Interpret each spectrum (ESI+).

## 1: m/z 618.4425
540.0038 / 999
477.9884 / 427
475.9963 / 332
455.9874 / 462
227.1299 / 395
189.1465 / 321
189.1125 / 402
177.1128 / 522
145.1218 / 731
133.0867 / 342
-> Low-mass fragments fit 133.0867 C6H13O3+. It comes off at 4.9 min.

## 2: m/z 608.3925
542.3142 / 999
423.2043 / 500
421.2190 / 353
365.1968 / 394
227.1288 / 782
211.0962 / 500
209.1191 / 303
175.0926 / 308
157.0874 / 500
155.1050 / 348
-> Unknown. It comes off at 5.4 min.

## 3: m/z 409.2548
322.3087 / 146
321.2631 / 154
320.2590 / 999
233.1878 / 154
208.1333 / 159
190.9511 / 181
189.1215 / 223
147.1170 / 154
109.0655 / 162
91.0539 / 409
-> Low-mass fragments fit 147.1170 C11H15+, 109.0655 C7H9O+, 91.0539 C7H7+. It comes off at 6.0 min.

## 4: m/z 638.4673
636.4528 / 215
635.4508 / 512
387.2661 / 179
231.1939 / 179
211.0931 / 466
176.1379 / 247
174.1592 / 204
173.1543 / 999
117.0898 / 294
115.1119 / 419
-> Low-mass fragments fit 173.1543 C10H21O2+. It comes off at 8.7 min.

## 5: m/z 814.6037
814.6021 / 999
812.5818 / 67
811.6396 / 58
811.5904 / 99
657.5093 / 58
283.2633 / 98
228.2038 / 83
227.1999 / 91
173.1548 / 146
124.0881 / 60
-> Unknown. It comes off at 9.6 min.

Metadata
Organism: Homo sapiens
Mass spectrometer: maXis
Sample metadata: side: Right; material: hand skin swab; extract: methanol 100%; clinical group: transplant recipients, chronic illness; treatment: immunosuppressant therapy after organ transplant; method: reverse phase C18, ESI positive, maXis Impact HD; time: lab visit
Project: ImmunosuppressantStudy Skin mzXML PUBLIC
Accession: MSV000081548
